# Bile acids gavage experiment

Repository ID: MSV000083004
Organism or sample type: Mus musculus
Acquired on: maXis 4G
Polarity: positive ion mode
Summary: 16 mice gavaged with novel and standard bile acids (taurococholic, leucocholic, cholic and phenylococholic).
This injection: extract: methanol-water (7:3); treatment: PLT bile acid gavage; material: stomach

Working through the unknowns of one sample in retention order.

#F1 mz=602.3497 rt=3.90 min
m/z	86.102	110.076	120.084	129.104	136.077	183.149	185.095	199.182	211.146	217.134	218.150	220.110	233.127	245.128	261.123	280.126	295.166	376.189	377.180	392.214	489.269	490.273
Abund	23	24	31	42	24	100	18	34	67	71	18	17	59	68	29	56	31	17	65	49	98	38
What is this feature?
Best ion formula, uncertain: C31H48N5O7+.
Peaks:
  136.077 C8H10NO+
  183.149 C10H19N2O+
  199.182 C11H23N2O+
  211.146 C11H19N2O2+
  217.134 C13H17N2O+
  218.150 C9H20N3O3+
  261.123 C14H17N2O3+
  280.126 C8H18N5O6+
  295.166 C15H23N2O4+
  376.189 C19H26N3O5+
  377.180 C18H25N4O5+
  392.214 C15H30N5O7+
  489.269 C25H37N4O6+

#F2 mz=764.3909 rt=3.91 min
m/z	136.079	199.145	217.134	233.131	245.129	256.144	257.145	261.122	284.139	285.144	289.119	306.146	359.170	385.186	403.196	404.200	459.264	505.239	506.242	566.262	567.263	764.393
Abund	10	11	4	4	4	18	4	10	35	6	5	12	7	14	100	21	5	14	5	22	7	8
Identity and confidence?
Likely CC(C)C(N)C(=O)NC(C(=O)NC(Cc1ccc(O)cc1)C(=O)N1CCCC1C(=O)NC(Cc1c[nH]c2ccccc12)C(=O)NC(C(=O)O)C(C)O)C(C)C or a close isomer (C39H53N7O9, [M+H]+). Likely class: Polypeptides.
Chance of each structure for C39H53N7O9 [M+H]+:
  CC(C)C(N)C(=O)NC(C(=O)NC(Cc1ccc(O)cc1)C(=O)N1CCCC1C(=O)NC(Cc1c[nH]c2ccccc12)C(=O)NC(C(=O)O)C(C)O)C(C)C, p=72%
  none of these, p=28%
Peaks:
  199.145 C10H19N2O2+
  217.134 C13H17N2O+
  245.129 C14H17N2O2+
  256.144 C15H18N3O+
  284.139 C16H18N3O2+
  505.239 C23H33N6O7+
  566.262 C29H36N5O7+
  764.393 C39H54N7O9+ precursor

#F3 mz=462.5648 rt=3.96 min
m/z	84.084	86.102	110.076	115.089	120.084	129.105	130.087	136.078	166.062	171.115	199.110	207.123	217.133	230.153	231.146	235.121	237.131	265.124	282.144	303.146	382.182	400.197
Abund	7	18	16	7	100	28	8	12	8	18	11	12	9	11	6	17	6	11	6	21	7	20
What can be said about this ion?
Low-mass fragments fit 130.087 C6H12NO2+. Formula: undetermined. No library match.

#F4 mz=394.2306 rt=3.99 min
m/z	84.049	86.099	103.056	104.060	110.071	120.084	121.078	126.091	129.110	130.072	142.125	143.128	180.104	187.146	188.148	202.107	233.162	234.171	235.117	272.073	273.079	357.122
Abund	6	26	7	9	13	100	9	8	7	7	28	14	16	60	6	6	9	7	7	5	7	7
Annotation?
Best ion formula, uncertain: C20H32N3O5+. Some main peaks are unassigned, so the spectrum may be mixed.

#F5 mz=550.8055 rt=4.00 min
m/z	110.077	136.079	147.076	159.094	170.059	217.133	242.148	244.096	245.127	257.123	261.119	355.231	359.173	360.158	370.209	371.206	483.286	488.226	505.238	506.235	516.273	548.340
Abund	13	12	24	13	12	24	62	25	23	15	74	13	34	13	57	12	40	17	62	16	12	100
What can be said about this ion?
Low-mass fragments fit 147.076 C5H11N2O3+. Formula: undetermined. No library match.

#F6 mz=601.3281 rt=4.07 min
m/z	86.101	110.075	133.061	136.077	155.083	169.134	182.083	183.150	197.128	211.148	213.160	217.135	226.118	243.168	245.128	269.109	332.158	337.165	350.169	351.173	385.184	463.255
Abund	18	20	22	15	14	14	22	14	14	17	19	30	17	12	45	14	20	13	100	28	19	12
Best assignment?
Low-mass fragments fit 136.077 C8H10NO+. Formula: undetermined. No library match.

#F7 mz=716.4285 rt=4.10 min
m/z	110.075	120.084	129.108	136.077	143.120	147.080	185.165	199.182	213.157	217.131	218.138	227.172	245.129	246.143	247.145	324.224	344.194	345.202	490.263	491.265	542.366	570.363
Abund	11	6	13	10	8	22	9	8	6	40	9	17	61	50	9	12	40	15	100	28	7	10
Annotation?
C36H58N7O8+; most likely C36H57N7O8 as [M+H]+. No structure assigned. Likely class: Polypeptides.
Peaks:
  147.080 C10H11O+
  185.165 C10H21N2O+
  199.182 C11H23N2O+
  245.129 C14H17N2O2+
  324.224 C12H30N5O5+
  344.194 C14H26N5O5+

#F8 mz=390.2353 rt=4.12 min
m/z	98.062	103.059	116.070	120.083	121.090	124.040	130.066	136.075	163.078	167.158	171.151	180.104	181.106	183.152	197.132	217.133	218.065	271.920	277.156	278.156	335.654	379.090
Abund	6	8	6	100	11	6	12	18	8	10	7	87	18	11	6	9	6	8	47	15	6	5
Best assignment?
Best ion formula, uncertain: C21H32N3O4+.
Peaks:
  116.070 C5H10NO2+
  124.040 C6H6NO2+
  130.066 C9H8N+
  136.075 C8H10NO+
  180.104 C10H14NO2+
  197.132 C15H17+
  217.133 C13H17N2O+
  277.156 C15H21N2O3+
  278.156 C19H20NO+

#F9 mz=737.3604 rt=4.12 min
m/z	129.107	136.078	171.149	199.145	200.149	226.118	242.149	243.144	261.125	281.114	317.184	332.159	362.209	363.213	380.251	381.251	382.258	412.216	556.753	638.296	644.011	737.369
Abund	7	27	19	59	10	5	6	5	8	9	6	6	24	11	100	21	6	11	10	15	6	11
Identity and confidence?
Best ion formula, uncertain: C36H54KN6O8+. This ion alone may not settle the call.
Peaks:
  171.149 C9H19N2O+
  199.145 C10H19N2O2+
  226.118 C10H16N3O3+
  380.251 C15H34N5O6+
  412.216 C25H31KN3+
  638.296 C31H45KN5O7+ (loss of C5H9NO)
  737.369 C36H54KN6O8+ precursor

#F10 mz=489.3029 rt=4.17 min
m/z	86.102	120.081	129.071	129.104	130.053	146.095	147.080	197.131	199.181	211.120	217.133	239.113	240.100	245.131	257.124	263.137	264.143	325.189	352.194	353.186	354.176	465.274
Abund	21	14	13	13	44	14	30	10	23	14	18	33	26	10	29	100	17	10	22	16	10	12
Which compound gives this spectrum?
C26H41N4O5+; most likely C26H40N4O5 as [M+H]+. No structure assigned.
Chance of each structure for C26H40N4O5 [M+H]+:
  CCC(C)C(NC(=O)C(N)CC(C)C)C(=O)N1CCCC1C(=O)NC(Cc1ccccc1)C(=O)O (in silico), p=4%
  CCC(C)C(N)C(=O)NC(C(=O)N1CCCC1C(=O)NC(Cc1ccccc1)C(=O)O)C(C)CC (in silico), p=4%
  CCC(C)C(N)C(=O)NC(CC(C)C)C(=O)N1CCCC1C(=O)NC(Cc1ccccc1)C(=O)O (in silico), p=3%
  none of these, p=89%
Peaks:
  120.081 C8H10N+
  129.071 C10H9+
  130.053 C8H6N2+•
  147.080 C10H11O+
  199.181 C11H23N2O+
  211.120 C9H15N4O2+
  217.133 C13H17N2O+
  239.113 C10H15N4O3+
  245.131 C19H17+
  257.124 C10H17N4O4+

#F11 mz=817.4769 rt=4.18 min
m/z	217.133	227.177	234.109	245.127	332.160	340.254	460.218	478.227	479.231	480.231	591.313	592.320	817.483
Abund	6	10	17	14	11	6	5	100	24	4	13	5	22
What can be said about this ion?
C40H65N8O10+; most likely C40H64N8O10 as [M+H]+. No structure assigned.
Peaks:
  227.177 C12H23N2O2+
  340.254 C13H34N5O5+
  592.320 C30H46N3O9+
  817.483 C40H65N8O10+ precursor

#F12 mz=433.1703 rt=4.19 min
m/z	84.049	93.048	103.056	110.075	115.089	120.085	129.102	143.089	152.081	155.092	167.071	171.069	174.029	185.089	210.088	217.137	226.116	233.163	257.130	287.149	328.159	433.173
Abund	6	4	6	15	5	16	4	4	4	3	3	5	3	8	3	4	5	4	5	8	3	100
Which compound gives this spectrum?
Ion formula C23H26N2NaO5+; adduct and structure open. This ion alone may not settle the call.

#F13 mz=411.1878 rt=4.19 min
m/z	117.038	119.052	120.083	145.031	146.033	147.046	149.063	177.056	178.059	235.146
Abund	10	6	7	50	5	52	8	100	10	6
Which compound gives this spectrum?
Ion formula C23H27N2O5+; adduct and structure open. A better scan would help confirm this. Some main peaks are unassigned, so the spectrum may be mixed.

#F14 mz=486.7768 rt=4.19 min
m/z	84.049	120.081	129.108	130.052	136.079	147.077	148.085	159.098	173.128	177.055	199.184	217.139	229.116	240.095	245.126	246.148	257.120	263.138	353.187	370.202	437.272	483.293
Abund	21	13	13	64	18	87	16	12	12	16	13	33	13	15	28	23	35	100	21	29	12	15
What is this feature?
Low-mass fragments fit 120.081 C8H10N+. Formula: undetermined. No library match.

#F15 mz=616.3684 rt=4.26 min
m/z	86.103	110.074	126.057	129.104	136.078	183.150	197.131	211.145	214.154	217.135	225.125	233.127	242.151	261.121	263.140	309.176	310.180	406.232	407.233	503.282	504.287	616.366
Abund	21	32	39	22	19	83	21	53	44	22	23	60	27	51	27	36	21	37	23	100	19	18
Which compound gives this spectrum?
Formula: undetermined. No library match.
